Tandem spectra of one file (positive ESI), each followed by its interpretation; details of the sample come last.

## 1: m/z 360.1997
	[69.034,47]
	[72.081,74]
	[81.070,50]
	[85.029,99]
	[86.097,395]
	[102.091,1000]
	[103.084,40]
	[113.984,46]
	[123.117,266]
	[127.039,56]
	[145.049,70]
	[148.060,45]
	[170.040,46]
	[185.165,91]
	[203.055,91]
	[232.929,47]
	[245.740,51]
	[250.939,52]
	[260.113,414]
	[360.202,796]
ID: Likely formula C17H29NO7 ([M+H]+, ion C17H30NO7+). This scan alone may not settle the call. Eluted at 0.9 min.
Peak assignments: m/z 360.202 C17H30NO7+ precursor; m/z 260.113 C11H18NO6+; m/z 203.055 C8H11O6+; m/z 148.060 C5H10NO4+; m/z 145.049 C6H9O4+; m/z 127.039 C6H7O3+; m/z 123.117 C9H15+; m/z 102.091 C5H12NO+; m/z 86.097 C5H12N+; m/z 85.029 C4H5O2+; m/z 81.070 C6H9+; m/z 72.081 C4H10N+; m/z 69.034 C4H5O+
Candidates for C17H29NO7 [M+H]+, with the chance of each: CC1(C)CC(OC(=O)CC(CC(=O)O)C(=O)O)CC(C)(C)N1CCO (in silico) 10%; none of these 90%

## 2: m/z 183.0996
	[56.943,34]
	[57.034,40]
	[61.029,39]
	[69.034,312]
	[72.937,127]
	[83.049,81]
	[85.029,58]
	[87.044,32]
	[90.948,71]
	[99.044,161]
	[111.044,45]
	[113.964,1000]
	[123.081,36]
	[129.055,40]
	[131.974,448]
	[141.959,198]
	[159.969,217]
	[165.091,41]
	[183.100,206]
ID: Ion formula probably C6H11N6O+. This scan alone may not settle the call. Much of the strong signal is not assigned to this ion. Eluted at 0.9 min.

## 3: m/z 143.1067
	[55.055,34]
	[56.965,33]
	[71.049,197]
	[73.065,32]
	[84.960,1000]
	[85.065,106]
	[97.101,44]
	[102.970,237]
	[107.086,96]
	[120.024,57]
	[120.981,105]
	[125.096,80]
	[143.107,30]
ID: Ion formula C8H15O2+; adduct and structure open. Much of the strong signal is not assigned to this ion. Eluted at 0.9 min.

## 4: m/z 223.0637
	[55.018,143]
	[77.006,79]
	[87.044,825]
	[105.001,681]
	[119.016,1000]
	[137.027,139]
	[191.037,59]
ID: Tentatively methyl 3-(3-methoxy-3-oxopropyl)sulfinylpropanoate, COC(=O)CCS(=O)CCC(=O)OC (C8H14O5S, [M+H]+). Eluted at 0.9 min.
Peak assignments: m/z 191.037 C7H11O4S+ (CH4O lost); m/z 137.027 C4H9O3S+ (C4H6O2 lost); m/z 119.016 C4H7O2S+; m/z 105.001 C3H5O2S+; m/z 87.044 C4H7O2+; m/z 77.006 C2H5OS+; m/z 55.018 C3H3O+
Candidates for C8H14O5S [M+H]+, with the chance of each: methyl 3-(3-methoxy-3-oxopropyl)sulfinylpropanoate, COC(=O)CCS(=O)CCC(=O)OC 53%; none of these 47%

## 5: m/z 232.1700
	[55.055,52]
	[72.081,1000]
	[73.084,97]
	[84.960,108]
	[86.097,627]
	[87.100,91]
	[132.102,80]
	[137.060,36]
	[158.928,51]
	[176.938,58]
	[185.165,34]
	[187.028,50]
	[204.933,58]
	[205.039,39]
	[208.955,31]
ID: Low-mass fragments fit 86.097 C5H12N+, 72.081 C4H10N+, 55.055 C4H7+. Possible markers: 86.097 (leucine or isoleucine immonium). Formula candidates: C15H22NO+ (score 0.35, explains 41%). Eluted at 0.9 min.

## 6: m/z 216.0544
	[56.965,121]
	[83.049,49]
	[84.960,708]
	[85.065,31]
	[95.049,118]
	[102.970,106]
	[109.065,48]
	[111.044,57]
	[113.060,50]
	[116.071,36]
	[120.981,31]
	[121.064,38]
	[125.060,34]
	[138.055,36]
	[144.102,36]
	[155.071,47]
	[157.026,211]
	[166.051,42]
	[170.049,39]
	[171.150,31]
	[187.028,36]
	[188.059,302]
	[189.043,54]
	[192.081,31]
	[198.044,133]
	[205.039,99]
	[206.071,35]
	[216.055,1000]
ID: Neutral losses: H2O to 198.044, CO to 188.059. Low-mass fragments fit 155.071 C8H11O3+. Eluted at 0.9 min.

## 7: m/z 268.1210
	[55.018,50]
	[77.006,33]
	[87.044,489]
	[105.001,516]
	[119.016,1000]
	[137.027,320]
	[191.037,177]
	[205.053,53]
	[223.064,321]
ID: Likely formula C10H18O5S ([M+NH4]+, ion C10H22NO5S+). Eluted at 0.9 min.
Peak assignments: m/z 223.064 C8H15O5S+ (C2H7N lost); m/z 205.053 C8H13O4S+ (C2H9NO lost); m/z 191.037 C7H11O4S+ (C3H11NO lost); m/z 137.027 C4H9O3S+; m/z 119.016 C4H7O2S+; m/z 105.001 C3H5O2S+; m/z 87.044 C4H7O2+; m/z 55.018 C3H3O+

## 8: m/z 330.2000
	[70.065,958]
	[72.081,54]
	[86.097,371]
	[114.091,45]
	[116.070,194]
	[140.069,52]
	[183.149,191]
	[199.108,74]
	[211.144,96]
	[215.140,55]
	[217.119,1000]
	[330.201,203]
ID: Tentatively Ile-Pro-Thr, CCC(C)C(N)C(=O)N1CCCC1C(=O)NC(C(=O)O)C(C)O or a related isomer (C15H27N3O5, [M+H]+). Eluted at 1.0 min.
Peak assignments: m/z 330.201 C15H28N3O5+ precursor; m/z 217.119 C9H17N2O4+; m/z 215.140 C10H19N2O3+; m/z 211.144 C11H19N2O2+; m/z 199.108 C9H15N2O3+; m/z 183.149 C10H19N2O+; m/z 116.070 C5H10NO2+; m/z 114.091 C6H12NO+; m/z 86.097 C5H12N+; m/z 72.081 C4H10N+; m/z 70.065 C4H8N+
Candidates for C15H27N3O5 [M+H]+, with the chance of each: Ile-Pro-Thr, CCC(C)C(N)C(=O)N1CCCC1C(=O)NC(C(=O)O)C(C)O 61%; Leu-Pro-Thr, CC(C)CC(N)C(=O)N1CCCC1C(=O)NC(C(=O)O)C(C)O 12%; none of these 27%

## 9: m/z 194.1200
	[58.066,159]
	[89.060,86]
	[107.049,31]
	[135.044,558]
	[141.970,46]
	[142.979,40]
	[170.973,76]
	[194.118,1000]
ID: Likely formula C11H15NO2 ([M+H]+, ion C11H16NO2+). Eluted at 1.0 min.
Peak assignments: m/z 194.118 C11H16NO2+ precursor; m/z 135.044 C8H7O2+ (C3H9N lost); m/z 107.049 C7H7O+ (C4H9NO lost); m/z 58.066 C3H8N+
Candidates for C11H15NO2 [M+H]+, with the chance of each: Butyl 4-aminobenzoate, CCCCOC(=O)c1ccc(N)cc1 20%; pentyl pyridine-4-carboxylate, CCCCCOC(=O)c1ccncc1 4%; none of these 76%

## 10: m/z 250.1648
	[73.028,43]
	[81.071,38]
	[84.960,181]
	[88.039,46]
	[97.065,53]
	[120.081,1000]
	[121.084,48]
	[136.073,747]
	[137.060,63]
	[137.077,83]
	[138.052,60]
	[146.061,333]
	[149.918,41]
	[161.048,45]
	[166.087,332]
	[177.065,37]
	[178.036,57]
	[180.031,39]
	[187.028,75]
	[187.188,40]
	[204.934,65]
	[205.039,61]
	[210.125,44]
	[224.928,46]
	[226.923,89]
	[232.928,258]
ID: Ion formula probably C11H24NO5+. Eluted at 1.0 min.
Peak assignments: m/z 166.087 C9H12NO2+ (C2H12O3 lost); m/z 137.060 C8H9O2+; m/z 120.081 C8H10N+; m/z 97.065 C6H9O+; m/z 88.039 C3H6NO2+; m/z 73.028 C3H5O2+

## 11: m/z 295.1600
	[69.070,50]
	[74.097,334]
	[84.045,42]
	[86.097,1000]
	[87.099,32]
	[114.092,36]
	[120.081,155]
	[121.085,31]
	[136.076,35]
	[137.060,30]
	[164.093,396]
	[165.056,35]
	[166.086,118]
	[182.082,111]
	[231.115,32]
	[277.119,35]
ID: Low-mass fragments fit 120.081 C8H10N+, 86.097 C5H12N+, 74.097 C4H12N+, 69.070 C5H9+. Possible markers: 120.081 (phenylalanine immonium), 86.097 (leucine or isoleucine immonium). Eluted at 1.0 min.

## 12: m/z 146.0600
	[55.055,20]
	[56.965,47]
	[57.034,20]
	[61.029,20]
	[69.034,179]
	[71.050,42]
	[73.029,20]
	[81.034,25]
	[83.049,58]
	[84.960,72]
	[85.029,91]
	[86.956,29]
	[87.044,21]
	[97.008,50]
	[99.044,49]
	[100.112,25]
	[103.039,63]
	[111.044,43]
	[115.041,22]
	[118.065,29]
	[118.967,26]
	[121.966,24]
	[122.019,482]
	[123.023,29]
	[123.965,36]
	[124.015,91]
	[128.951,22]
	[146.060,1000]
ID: Ion formula C9H8NO+; adduct and structure open. This scan alone may not settle the call. Eluted at 1.0 min.

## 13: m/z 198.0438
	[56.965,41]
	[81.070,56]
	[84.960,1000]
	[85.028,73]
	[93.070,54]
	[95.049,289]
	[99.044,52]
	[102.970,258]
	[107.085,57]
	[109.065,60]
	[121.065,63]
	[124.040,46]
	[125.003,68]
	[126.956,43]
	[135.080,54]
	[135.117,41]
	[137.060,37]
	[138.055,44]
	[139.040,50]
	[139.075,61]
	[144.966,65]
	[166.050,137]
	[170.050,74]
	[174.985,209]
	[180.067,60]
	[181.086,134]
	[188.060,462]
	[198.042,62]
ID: Likely calcium adduct ion: CaC7H12NO3+. Eluted at 1.0 min.

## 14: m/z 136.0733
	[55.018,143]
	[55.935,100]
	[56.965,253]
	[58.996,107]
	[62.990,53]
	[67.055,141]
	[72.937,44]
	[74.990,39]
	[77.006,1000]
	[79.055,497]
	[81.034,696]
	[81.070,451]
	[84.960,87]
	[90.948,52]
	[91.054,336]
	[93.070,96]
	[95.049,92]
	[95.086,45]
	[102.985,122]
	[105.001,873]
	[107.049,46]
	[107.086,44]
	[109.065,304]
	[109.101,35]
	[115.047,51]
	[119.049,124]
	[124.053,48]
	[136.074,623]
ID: Ion formula C6H11NNaO+; adduct and structure open. This ion alone may not settle the call. Eluted at 1.1 min.

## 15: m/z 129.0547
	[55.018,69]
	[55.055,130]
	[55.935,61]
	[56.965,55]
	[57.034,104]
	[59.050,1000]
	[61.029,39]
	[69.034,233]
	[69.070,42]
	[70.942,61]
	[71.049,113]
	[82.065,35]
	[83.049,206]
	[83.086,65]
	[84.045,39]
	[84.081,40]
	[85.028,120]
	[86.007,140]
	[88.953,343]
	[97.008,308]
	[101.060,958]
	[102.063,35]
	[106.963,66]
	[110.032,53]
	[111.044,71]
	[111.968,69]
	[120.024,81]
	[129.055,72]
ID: Likely formula C6H8O3 ([M+H]+, ion C6H9O3+). Eluted at 1.1 min.
Peak assignments: m/z 129.055 C6H9O3+ precursor; m/z 111.044 C6H7O2+ (H2O lost); m/z 101.060 C5H9O2+ (CO lost); m/z 85.028 C4H5O2+ (C2H4O lost); m/z 83.049 C5H7O+ (CH2O2 lost); m/z 71.049 C4H7O+ (C2H2O2 lost); m/z 69.034 C4H5O+ (C2H4O2 lost); m/z 59.050 C3H7O+ (C3H2O2 lost); m/z 57.034 C3H5O+ (C3H4O2 lost); m/z 55.055 C4H7+ (C2H2O3 lost); m/z 55.018 C3H3O+ (C3H6O2 lost)
Candidates for C6H8O3 [M+H]+, with the chance of each: 4-methoxy-2-methyl-2H-furan-5-one, COC1=CC(C)OC1=O 8%; COC1=C(C)OCC1=O (in silico) 6%; none of these 86%

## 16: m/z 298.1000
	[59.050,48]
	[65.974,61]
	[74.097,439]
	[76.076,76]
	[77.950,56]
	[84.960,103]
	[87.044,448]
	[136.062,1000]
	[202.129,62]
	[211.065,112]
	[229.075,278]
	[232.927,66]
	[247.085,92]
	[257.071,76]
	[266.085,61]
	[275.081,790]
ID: Low-mass fragments fit 87.044 C4H7O2+, 76.076 C3H10NO+, 74.097 C4H12N+. Eluted at 1.1 min.

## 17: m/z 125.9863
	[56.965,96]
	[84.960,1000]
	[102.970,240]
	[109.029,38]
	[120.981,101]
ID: Likely calcium adduct ion: CaC3H4NO2+. Eluted at 1.1 min.

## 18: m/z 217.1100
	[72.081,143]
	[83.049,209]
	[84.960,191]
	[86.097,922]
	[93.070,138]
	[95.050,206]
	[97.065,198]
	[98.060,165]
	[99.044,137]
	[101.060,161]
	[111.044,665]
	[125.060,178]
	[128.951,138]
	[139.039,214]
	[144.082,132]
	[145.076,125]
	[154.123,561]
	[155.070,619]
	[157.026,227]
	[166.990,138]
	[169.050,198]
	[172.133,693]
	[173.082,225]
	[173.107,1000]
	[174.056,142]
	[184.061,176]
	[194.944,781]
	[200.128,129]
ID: Low-mass fragments fit 173.107 C11H13N2+, 154.123 C9H16NO+, 145.076 C9H9N2+, 144.082 C10H10N+, 95.050 C6H7O+, 93.070 C7H9+, 86.097 C5H12N+, 83.049 C5H7O+, 72.081 C4H10N+. Possible markers: 86.097 (leucine or isoleucine immonium). Eluted at 1.1 min.

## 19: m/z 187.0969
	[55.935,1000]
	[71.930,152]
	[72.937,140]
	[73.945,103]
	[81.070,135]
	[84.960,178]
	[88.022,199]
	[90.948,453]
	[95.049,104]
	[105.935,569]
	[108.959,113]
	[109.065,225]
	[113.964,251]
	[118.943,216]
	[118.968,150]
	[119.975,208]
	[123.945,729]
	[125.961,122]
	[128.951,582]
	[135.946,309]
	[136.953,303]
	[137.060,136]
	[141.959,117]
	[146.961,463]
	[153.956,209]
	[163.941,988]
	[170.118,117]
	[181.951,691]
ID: Reads as inorganic or metal-containing ion. Eluted at 1.1 min.

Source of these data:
Source given for the study: environmental samples
Mass spectrometer: Q Exactive
Preparation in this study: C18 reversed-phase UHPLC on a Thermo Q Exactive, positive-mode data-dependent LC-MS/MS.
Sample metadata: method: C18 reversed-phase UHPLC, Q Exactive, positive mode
Study: EMP 500 Metabolomics
